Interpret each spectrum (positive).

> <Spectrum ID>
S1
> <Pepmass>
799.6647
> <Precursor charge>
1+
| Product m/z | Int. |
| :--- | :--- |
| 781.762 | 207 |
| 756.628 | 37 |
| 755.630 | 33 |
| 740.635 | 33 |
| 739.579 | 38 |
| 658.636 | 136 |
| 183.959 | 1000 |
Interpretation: Best ion formula, uncertain: C46H92N2O6P+. A better scan would help confirm this. Some main peaks are unassigned, so the spectrum may be mixed. Elutes at 60.0 min.

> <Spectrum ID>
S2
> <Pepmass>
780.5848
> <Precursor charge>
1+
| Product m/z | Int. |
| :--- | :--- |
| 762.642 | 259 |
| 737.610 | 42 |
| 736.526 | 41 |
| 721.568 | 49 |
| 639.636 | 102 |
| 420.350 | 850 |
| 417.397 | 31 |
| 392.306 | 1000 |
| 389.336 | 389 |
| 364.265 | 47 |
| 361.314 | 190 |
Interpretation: Best ion formula, uncertain: C45H83NO7P+. A better scan would help confirm this. Elutes at 60.2 min.
Peak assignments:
736.526 C42H75NO7P+ loss of C3H8

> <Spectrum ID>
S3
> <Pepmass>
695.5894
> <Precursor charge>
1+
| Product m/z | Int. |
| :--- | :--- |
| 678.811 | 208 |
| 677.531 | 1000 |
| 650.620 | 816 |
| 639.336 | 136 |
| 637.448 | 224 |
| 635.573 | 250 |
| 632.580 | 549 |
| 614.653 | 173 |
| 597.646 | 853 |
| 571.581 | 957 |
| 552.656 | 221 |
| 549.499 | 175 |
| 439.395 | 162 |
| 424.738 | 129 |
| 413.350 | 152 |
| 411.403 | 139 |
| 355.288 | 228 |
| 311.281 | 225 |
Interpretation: Ion formula C41H79N2O6+; adduct and structure open. This ion alone may not settle the call. Elutes at 60.9 min.

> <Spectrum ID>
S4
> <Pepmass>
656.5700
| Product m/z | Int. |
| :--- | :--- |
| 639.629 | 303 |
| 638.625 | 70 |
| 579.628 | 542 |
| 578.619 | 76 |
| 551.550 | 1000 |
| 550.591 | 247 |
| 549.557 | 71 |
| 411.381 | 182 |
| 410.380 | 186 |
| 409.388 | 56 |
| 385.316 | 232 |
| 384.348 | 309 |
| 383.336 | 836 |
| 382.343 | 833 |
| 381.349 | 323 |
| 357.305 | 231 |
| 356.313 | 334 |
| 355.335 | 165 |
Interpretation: Best ion formula, uncertain: C39H76NO6+. The selected precursor is its M+2 isotope peak. Elutes at 60.9 min.

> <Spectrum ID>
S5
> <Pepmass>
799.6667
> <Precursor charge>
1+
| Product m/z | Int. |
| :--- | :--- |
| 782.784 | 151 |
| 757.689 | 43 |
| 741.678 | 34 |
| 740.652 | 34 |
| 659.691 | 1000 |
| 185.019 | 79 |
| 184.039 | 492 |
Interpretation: Likely the lipid PE-Cer 44:2;O2 (C46H91N2O6P, [M+H]+). A better scan would help confirm this. Elutes at 61.0 min.
Peak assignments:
184.039 C11H6NO2+

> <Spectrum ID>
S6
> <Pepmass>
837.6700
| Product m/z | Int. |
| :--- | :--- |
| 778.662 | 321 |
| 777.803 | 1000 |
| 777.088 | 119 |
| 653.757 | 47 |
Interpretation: Best ion formula, uncertain: C47H93N2NaO6P+. The selected precursor is its M+2 isotope peak. Elutes at 61.1 min.

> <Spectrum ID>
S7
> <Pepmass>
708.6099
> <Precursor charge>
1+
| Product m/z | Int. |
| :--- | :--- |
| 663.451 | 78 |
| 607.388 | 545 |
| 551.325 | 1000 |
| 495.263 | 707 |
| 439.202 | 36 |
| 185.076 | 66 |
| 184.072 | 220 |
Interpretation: Best ion formula, uncertain: C43H82NO6+. This spectrum alone may not be enough to confirm it. Some main peaks are unassigned, so the spectrum may be mixed. Elutes at 61.3 min.

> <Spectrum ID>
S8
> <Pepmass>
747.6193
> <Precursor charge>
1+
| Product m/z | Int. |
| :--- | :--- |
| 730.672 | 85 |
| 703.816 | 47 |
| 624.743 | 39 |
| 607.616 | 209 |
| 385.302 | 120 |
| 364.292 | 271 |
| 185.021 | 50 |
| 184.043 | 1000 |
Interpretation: Best ion formula, uncertain: C45H83N2O6+. This ion alone may not settle the call. Some main peaks are unassigned, so the spectrum may be mixed. Elutes at 61.7 min.

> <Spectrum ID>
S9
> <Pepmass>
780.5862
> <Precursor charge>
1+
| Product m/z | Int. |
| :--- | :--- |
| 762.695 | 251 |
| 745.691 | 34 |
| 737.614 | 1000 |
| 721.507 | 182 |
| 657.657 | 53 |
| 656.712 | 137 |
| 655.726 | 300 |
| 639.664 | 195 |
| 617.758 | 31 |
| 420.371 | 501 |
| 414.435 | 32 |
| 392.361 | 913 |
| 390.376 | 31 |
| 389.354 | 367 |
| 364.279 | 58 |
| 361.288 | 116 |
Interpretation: Best ion formula, uncertain: C45H83NO7P+. A better scan would help confirm this. Elutes at 62.4 min.

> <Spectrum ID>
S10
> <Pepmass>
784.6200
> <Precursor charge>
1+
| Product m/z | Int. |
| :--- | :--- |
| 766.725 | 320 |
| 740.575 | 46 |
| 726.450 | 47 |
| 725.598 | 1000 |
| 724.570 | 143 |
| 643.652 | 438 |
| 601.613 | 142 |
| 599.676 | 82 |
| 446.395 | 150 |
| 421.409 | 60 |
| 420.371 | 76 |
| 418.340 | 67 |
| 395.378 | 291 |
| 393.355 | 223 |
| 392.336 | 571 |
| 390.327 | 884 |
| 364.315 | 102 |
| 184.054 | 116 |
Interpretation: Ion formula C45H87NO7P+; adduct and structure open. A better scan would help confirm this. Elutes at 62.5 min.

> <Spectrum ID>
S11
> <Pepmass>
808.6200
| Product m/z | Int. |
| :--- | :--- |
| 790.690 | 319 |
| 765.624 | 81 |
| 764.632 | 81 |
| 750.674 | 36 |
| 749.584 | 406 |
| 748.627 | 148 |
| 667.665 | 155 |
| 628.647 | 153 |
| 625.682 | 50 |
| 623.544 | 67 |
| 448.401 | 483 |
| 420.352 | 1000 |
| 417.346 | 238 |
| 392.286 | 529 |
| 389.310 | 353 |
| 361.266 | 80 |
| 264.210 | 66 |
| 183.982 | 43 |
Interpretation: Best ion formula, uncertain: C47H87NO7P+. A better scan would help confirm this. Elutes at 62.6 min.
Peak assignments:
764.632 C46H87NO5P+ loss of CO2
749.584 C45H82O6P+ loss of C2H5NO
417.346 C24H50O3P+

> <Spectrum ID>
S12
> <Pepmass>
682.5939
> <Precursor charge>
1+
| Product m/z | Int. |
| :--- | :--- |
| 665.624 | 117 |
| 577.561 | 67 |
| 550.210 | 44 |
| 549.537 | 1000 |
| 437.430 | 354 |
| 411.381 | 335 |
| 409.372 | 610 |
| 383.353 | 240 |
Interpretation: Best ion formula, uncertain: C41H80NO6+. Elutes at 63.0 min.
Peak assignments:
549.537 C40H69+
411.381 C26H51O3+

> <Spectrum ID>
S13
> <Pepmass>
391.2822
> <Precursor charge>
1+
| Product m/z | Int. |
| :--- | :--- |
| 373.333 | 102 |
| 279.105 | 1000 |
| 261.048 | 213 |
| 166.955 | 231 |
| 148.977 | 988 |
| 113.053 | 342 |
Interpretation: Best ion formula, uncertain: C24H39O4+. A better scan would help confirm this. Some main peaks are unassigned, so the spectrum may be mixed. Elutes at 63.1 min.

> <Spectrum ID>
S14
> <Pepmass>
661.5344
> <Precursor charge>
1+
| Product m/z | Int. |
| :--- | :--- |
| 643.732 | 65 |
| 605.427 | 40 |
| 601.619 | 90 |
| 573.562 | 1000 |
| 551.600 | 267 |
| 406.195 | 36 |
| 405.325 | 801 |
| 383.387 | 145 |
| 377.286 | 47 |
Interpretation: Ion formula C39H74NaO6+; adduct and structure open. A better scan would help confirm this. Elutes at 63.2 min.

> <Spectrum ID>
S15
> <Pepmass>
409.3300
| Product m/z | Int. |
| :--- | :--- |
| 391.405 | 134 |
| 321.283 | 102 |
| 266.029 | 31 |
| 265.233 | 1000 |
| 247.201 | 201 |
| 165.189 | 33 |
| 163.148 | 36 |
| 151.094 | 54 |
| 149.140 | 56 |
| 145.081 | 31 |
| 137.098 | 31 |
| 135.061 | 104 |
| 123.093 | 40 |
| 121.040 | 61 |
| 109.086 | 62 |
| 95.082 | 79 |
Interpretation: Ion formula C25H45O4+; adduct and structure open. A better scan would help confirm this. Some main peaks are unassigned, so the spectrum may be mixed. Elutes at 63.4 min.

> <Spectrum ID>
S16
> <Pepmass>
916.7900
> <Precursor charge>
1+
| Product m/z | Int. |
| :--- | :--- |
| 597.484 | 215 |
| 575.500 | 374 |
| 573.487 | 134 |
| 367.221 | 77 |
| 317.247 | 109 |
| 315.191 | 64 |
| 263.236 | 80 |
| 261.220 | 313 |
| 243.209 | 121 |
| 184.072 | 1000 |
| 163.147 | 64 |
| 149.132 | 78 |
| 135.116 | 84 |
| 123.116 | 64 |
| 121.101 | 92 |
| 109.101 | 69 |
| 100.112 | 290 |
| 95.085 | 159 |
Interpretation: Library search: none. No formula scored well. Fragments with one fitting formula: 163.147 C12H19+, 149.132 C11H17+, 135.116 C10H15+, 123.116 C9H15+, 121.101 C9H13+, 109.101 C8H13+, 100.112 C6H14N+, 95.085 C7H11+. Elutes at 64.0 min.

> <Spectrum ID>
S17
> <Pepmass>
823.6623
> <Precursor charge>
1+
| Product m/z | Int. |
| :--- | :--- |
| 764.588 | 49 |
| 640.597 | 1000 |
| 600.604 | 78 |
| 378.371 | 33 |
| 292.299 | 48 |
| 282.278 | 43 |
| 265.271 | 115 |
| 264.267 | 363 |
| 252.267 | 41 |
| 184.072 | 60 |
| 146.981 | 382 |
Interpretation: C46H93N2NaO6P+; most likely C46H93N2O6P as [M+Na]+. No structure assigned. Elutes at 64.0 min.
Peak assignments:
764.588 C43H84NNaO6P+ loss of C3H9N
292.299 C20H38N+
282.278 C18H36NO+
264.267 C18H34N+
252.267 C17H34N+
146.981 C2H5NaO4P+

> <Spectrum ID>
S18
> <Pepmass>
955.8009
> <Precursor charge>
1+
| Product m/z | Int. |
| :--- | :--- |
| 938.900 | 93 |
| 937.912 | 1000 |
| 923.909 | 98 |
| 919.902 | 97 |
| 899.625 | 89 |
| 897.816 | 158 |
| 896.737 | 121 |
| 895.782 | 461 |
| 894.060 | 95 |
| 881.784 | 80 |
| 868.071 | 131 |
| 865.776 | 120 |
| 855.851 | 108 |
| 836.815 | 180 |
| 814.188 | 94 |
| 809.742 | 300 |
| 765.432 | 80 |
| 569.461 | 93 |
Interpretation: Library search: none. No formula scored well. Mass differences fit C2H4O2 to 895.782, C6H10O4 to 809.742. Elutes at 64.2 min.

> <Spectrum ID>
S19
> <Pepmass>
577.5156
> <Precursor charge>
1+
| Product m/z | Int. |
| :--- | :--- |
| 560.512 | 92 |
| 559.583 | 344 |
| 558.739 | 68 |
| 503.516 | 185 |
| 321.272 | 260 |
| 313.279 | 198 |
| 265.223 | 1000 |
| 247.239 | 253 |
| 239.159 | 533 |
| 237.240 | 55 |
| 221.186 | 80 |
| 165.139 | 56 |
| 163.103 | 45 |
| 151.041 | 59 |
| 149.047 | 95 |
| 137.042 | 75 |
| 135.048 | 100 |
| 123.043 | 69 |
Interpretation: Ion formula C37H69O4+; adduct and structure open. A better scan would help confirm this. Some main peaks are unassigned, so the spectrum may be mixed. Elutes at 65.1 min.

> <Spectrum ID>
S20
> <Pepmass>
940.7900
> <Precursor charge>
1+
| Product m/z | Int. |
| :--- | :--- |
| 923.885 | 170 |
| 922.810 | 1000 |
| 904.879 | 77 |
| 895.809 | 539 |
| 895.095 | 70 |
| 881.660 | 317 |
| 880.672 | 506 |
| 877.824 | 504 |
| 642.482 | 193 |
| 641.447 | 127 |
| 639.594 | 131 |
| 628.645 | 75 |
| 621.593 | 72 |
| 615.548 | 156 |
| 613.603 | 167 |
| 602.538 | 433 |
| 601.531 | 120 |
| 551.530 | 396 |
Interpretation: Best ion formula, uncertain: C59H106NO7+. Some main peaks are unassigned, so the spectrum may be mixed. Elutes at 65.4 min.

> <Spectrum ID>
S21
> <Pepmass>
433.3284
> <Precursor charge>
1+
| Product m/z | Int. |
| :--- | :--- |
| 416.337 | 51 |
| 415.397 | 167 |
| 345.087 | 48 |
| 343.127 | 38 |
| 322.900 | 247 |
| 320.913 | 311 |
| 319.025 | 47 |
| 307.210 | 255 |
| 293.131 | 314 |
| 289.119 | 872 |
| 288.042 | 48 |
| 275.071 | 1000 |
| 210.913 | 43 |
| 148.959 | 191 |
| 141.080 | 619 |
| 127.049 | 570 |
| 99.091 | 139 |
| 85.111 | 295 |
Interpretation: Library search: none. No formula scored well. Fragments with one fitting formula: 127.049 C5H7N2O2+, 99.091 C5H11N2+. Elutes at 65.4 min.

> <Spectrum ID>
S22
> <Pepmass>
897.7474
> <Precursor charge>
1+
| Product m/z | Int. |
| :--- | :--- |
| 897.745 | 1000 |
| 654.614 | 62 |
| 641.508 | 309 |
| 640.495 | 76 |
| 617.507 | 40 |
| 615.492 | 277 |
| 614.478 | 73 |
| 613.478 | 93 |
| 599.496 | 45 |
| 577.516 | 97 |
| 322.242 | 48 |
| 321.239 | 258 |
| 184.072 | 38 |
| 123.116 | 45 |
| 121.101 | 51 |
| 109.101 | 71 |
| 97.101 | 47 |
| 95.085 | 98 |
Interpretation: Best ion formula, uncertain: C55H102NaO7+. Elutes at 66.0 min.
Peak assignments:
897.745 precursor
641.508 C39H70NaO5+
617.507 C37H70NaO5+
615.492 C37H68NaO5+
613.478 C37H66NaO5+
599.496 C37H68NaO4+
321.239 C18H34NaO3+
184.072 C9H12O4+•
123.116 C9H15+
121.101 C9H13+
109.101 C8H13+
97.101 C7H13+
95.085 C7H11+

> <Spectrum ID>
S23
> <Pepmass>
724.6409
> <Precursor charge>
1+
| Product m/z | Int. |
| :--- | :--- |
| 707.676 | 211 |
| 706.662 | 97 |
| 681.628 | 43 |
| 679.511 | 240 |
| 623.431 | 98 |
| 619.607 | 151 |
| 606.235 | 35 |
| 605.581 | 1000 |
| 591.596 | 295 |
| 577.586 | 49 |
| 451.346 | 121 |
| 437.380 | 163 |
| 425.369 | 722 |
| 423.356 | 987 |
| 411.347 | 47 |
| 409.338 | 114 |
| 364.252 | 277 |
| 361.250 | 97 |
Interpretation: Ion formula C44H86NO6+; adduct and structure open. A better scan would help confirm this. Elutes at 66.0 min.

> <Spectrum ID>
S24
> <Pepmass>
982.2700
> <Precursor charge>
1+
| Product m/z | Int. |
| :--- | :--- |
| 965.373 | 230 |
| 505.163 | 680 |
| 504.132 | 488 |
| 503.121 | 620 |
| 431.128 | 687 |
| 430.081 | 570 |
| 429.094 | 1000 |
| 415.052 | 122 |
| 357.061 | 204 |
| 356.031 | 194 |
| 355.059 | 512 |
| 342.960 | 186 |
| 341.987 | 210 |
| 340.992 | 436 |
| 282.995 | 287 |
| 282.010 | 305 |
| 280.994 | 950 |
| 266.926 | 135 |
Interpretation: Likely siloxane background ion. A better scan would help confirm this. Elutes at 66.4 min.

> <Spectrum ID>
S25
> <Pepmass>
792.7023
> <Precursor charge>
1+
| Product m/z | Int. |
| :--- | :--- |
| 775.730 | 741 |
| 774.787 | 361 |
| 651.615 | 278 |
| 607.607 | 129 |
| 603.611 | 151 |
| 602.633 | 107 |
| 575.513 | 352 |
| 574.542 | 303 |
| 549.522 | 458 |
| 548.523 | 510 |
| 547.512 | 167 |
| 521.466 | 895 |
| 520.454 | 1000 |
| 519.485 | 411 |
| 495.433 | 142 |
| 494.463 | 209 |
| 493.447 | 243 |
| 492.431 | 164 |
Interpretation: Best ion formula, uncertain: C49H94NO6+. Elutes at 66.5 min.

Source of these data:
Species: Mus musculus
Mass spectrometer: LTQ Orbitrap Velos
Sample: material: lung; time: 1 days; method: lipidomics LC-MS/MS positive mode, LTQ Orbitrap Velos
Study: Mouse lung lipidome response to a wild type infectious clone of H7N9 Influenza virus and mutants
